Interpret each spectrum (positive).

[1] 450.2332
83.050,"0.038"
89.061,"0.028"
101.061,"0.024"
111.046,"0.097" C6H7O2+
127.077,"0.037"
129.055,"0.038"
155.070,"1.000" C8H11O3+
156.074,"0.099"
173.081,"0.219" C8H13O4+
217.107,"0.173" C10H17O5+
218.114,"0.025"
261.138,"0.025"
345.160,"0.021"
389.180,"0.102" C18H29O9+ (C2H7NO lost)
390.191,"0.030"
433.123,"0.025"
433.150,"0.033"
433.206,"0.845" C20H33O10+ (NH3 lost)
434.210,"0.241"
435.221,"0.034"
Assignment: Likely 1,4,7,14,17,20-hexaoxacyclohexacosane-8,13,21,26-tetrone, O=C1CCCCC(=O)OCCOCCOC(=O)CCCCC(=O)OCCOCCO1 (C20H32O10, [M+NH4]+). Likely class: Carboxylic acids and derivatives. Eluted at 7.7 min.
Possible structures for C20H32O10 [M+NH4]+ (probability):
0.74 1,4,7,14,17,20-hexaoxacyclohexacosane-8,13,21,26-tetrone, O=C1CCCCC(=O)OCCOCCOC(=O)CCCCC(=O)OCCOCCO1
0.26 none of these

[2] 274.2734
83.087,"0.025" C6H11+ (C10H25NO2 lost)
88.077,"0.032"
95.087,"0.024" C7H11+ (C9H25NO2 lost)
102.092,"0.018"
106.087,"0.029"
109.102,"0.025" C8H13+ (C8H23NO2 lost)
123.118,"0.017" C9H15+ (C7H21NO2 lost)
201.166,"0.029"
210.221,"0.151" C14H28N+ (C2H8O2 lost)
211.227,"0.028"
219.059,"0.023"
228.235,"0.069" C14H30NO+ (C2H6O lost)
256.266,"0.037" C16H34NO+ (H2O lost)
257.230,"0.023"
274.273,"1.000" precursor
Assignment: Best ion formula, uncertain: C16H36NO2+. This scan alone may not settle the call. Eluted at 7.7 min.

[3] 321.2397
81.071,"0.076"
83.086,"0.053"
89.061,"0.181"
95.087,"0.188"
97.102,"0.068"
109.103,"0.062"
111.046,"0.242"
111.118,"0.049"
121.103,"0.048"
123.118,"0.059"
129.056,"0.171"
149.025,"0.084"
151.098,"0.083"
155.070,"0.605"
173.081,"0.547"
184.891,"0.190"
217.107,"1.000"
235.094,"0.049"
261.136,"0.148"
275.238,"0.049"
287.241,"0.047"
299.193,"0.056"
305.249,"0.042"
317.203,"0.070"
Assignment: Small ions: 123.118 C9H15+, 109.103 C8H13+, 97.102 C7H13+, 95.087 C7H11+, 89.061 C4H9O2+, 83.086 C6H11+, 81.071 C6H9+. Tentative formulas, best first: C15H33N2O5+ 0.37. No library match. Eluted at 7.9 min.

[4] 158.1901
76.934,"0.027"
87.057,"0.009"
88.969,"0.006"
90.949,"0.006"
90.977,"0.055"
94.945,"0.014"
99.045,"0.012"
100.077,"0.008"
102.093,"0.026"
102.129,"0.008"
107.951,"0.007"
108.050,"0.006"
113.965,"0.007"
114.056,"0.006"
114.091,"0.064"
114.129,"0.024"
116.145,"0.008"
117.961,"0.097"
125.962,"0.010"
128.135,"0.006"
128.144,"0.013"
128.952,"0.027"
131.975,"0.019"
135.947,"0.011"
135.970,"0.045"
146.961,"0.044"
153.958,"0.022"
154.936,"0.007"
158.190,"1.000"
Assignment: Likely inorganic or metal-containing ion. This scan alone may not settle the call. Eluted at 7.9 min.

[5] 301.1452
81.071,"1.000" C6H9+
83.087,"0.604" C6H11+
85.066,"0.359" C5H9O+
87.952,"0.278"
89.061,"0.532"
95.087,"0.630" C7H11+
97.103,"0.351" C7H13+
109.103,"0.556" C8H13+ (C10H8O4 lost)
117.042,"0.253"
123.118,"0.295" C9H15+ (C9H6O4 lost)
187.227,"0.325"
224.894,"0.294"
Assignment: Best ion formula, uncertain: C18H21O4+. This scan alone may not settle the call. Eluted at 7.9 min.

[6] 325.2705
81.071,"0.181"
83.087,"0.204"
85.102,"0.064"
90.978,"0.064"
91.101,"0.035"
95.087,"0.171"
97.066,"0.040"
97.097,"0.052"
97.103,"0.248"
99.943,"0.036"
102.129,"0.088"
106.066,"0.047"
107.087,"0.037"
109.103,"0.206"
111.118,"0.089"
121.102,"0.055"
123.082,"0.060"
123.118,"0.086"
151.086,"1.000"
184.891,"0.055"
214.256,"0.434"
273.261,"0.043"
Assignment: Best ion formula, uncertain: C20H37O3+. This scan alone may not settle the call. Eluted at 8.0 min.

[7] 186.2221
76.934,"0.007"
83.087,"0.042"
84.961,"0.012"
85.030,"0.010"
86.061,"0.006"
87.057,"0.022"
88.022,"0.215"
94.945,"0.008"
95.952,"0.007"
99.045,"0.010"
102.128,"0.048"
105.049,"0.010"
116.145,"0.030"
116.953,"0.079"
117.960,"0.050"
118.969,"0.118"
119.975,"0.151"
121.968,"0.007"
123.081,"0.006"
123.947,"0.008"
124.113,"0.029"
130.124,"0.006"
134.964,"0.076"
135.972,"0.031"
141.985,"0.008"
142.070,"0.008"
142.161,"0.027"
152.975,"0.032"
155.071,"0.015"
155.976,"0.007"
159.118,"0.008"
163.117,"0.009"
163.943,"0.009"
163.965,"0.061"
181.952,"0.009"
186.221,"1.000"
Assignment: Best ion formula, uncertain: C12H28N+. This scan alone may not settle the call. Eluted at 8.0 min.

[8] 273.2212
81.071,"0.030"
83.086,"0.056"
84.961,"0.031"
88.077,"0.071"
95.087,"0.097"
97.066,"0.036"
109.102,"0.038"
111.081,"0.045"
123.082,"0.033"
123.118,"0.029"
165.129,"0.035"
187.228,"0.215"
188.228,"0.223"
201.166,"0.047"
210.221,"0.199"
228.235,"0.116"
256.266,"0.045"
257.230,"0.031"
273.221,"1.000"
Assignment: The ion is C19H29O+. This scan alone may not settle the call. Eluted at 8.0 min.

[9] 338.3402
81.071,"0.363" C6H9+
83.050,"0.043" C5H7O+
83.086,"0.508" C6H11+
85.103,"0.172" C6H13+
86.061,"0.048" C4H8NO+
89.061,"0.054"
93.071,"0.068" C7H9+
95.086,"0.344" C7H11+
97.066,"0.143" C6H9O+
97.102,"0.582" C7H13+
98.105,"0.040"
100.077,"0.123" C5H10NO+
107.087,"0.176" C8H11+
109.101,"0.314" C8H13+
111.082,"0.136" C7H11O+
111.117,"0.301" C8H15+
114.093,"0.186" C6H12NO+
121.102,"0.256" C9H13+
123.119,"0.169" C9H15+
125.097,"0.072" C8H13O+
125.134,"0.061" C9H17+
128.108,"0.062" C7H14NO+
129.093,"0.046"
135.117,"0.296" C10H15+
139.113,"0.068" C9H15O+ (C13H29N lost)
149.134,"0.188" C11H17+ (C11H27NO lost)
163.149,"0.081" C12H19+ (C10H25NO lost)
176.161,"0.041"
217.109,"0.057"
256.264,"0.043" C16H34NO+ (C6H10 lost)
303.309,"0.217"
304.312,"0.065"
321.282,"0.070"
321.321,"0.272"
322.323,"0.048"
338.341,"1.000" precursor
Assignment: Likely formula C22H43NO ([M+H]+, ion C22H44NO+). Likely class: Fatty Acyls. Eluted at 8.0 min.

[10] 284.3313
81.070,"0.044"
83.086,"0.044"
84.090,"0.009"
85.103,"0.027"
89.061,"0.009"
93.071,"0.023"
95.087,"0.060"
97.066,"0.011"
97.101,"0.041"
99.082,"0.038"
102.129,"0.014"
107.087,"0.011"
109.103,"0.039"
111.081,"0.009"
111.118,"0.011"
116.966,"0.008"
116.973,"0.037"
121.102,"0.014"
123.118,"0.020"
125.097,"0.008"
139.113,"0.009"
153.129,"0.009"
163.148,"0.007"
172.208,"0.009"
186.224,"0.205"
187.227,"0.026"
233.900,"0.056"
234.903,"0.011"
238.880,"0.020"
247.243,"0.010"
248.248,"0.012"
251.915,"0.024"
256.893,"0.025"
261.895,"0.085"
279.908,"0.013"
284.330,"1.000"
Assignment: Small ions: 102.129 C6H16N+, 85.103 C6H13+, 83.086 C6H11+, 81.070 C6H9+. Formula: undetermined. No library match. Eluted at 8.1 min.

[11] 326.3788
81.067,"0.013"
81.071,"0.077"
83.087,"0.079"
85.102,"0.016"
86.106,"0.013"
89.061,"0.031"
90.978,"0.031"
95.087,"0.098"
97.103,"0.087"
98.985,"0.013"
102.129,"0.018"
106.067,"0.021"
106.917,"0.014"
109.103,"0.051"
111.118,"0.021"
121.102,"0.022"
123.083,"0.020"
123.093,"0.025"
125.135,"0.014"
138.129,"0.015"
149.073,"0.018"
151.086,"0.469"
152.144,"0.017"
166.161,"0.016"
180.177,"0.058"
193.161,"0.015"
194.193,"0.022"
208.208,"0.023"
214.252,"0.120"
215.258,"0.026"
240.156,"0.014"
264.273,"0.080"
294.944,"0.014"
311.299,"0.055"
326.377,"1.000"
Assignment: Small ions: 123.093 C7H11N2+, 109.103 C8H13+, 97.103 C7H13+, 95.087 C7H11+, 89.061 C4H9O2+, 83.087 C6H11+, 81.071 C6H9+. Formula: undetermined. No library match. Eluted at 8.2 min.

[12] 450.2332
83.050,"0.041" C5H7O+
90.977,"0.034"
111.044,"0.107" C6H7O2+
127.075,"0.026"
129.055,"0.050" C6H9O3+
155.070,"1.000" C8H11O3+
156.073,"0.109"
173.081,"0.242" C8H13O4+
174.084,"0.022"
199.097,"0.026"
217.107,"0.201" C10H17O5+
218.110,"0.020"
261.132,"0.028"
389.180,"0.115" C18H29O9+ (C2H7NO lost)
390.182,"0.036"
433.206,"0.805" C20H33O10+ (NH3 lost)
434.210,"0.225"
435.214,"0.022"
Assignment: Likely 1,4,7,14,17,20-hexaoxacyclohexacosane-8,13,21,26-tetrone, O=C1CCCCC(=O)OCCOCCOC(=O)CCCCC(=O)OCCOCCO1 (C20H32O10, [M+NH4]+). Likely class: Carboxylic acids and derivatives. Eluted at 8.2 min.
Possible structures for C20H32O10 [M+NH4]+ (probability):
0.74 1,4,7,14,17,20-hexaoxacyclohexacosane-8,13,21,26-tetrone, O=C1CCCCC(=O)OCCOCCOC(=O)CCCCC(=O)OCCOCCO1
0.26 none of these

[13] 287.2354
81.071,"0.059" C6H9+
83.086,"0.057" C6H11+
93.071,"0.015" C7H9+ (C13H22O lost)
95.086,"0.071" C7H11+ (C13H20O lost)
97.103,"0.053" C7H13+ (C13H18O lost)
107.087,"0.036" C8H11+ (C12H20O lost)
109.101,"0.057" C8H13+ (C12H18O lost)
111.118,"0.039" C8H15+ (C12H16O lost)
114.093,"0.039"
119.087,"0.032" C9H11+ (C11H20O lost)
121.103,"0.048" C9H13+ (C11H18O lost)
123.118,"0.048" C9H15+ (C11H16O lost)
128.145,"0.078"
133.102,"0.017" C10H13+ (C10H18O lost)
135.080,"0.072" C9H11O+ (C11H20 lost)
135.118,"0.033" C10H15+ (C10H16O lost)
139.088,"0.028"
147.118,"0.033" C11H15+ (C9H16O lost)
149.134,"0.038" C11H17+ (C9H14O lost)
158.120,"0.125"
159.118,"0.019" C12H15+ (C8H16O lost)
161.134,"0.016" C12H17+ (C8H14O lost)
163.149,"0.027" C12H19+ (C8H12O lost)
173.135,"0.037" C13H17+ (C7H14O lost)
196.208,"0.016"
201.167,"0.033"
215.182,"0.030" C16H23+ (C4H8O lost)
229.197,"0.022" C17H25+ (C3H6O lost)
242.211,"0.102"
243.210,"0.058" C18H27+ (C2H4O lost)
245.229,"0.017" C18H29+ (C2H2O lost)
263.892,"0.016"
269.226,"0.144" C20H29+ (H2O lost)
270.234,"0.036"
271.241,"0.091"
287.236,"1.000" precursor
Assignment: Best ion formula, uncertain: C20H31O+. Eluted at 8.2 min.

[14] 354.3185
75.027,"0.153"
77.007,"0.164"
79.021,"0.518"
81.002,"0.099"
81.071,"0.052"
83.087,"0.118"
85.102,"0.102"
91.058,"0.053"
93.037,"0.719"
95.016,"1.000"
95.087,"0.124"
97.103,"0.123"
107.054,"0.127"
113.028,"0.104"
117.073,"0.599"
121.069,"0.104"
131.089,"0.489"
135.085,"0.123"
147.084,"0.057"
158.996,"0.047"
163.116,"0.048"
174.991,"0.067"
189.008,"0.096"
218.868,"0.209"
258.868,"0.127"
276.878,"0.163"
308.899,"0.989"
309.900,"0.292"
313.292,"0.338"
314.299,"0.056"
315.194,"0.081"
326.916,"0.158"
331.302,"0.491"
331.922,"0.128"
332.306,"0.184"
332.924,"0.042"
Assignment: Small ions: 97.103 C7H13+, 95.087 C7H11+, 85.102 C6H13+, 83.087 C6H11+, 81.071 C6H9+. Formula: undetermined. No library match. Eluted at 8.2 min.

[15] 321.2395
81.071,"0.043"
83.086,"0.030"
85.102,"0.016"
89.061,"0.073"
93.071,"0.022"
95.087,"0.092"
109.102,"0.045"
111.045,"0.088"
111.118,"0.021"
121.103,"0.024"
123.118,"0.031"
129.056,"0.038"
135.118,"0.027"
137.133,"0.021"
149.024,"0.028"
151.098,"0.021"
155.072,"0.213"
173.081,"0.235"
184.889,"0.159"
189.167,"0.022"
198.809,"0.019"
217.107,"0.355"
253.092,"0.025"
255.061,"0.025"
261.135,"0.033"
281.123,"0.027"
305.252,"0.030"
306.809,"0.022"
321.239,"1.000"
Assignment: Best ion formula, uncertain: C18H34NaO3+. This scan alone may not settle the call. Eluted at 8.2 min.

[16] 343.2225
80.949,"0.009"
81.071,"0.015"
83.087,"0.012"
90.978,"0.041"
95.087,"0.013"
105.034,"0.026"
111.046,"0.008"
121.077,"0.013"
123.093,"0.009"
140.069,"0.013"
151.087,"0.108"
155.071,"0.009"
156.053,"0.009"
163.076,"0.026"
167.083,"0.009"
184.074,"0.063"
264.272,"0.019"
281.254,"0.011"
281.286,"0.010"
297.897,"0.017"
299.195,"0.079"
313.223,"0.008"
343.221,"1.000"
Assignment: Small ions: 123.093 C7H11N2+, 95.087 C7H11+, 83.087 C6H11+, 81.071 C6H9+. Formula: undetermined. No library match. Eluted at 8.2 min.

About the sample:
Instrument: Q Exactive
Preparation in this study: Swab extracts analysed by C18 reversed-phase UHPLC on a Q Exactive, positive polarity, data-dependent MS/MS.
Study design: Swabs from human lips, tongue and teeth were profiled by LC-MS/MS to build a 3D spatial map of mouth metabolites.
Method: C18 RP-UHPLC, Q Exactive, positive mode
Run type: standard
Study: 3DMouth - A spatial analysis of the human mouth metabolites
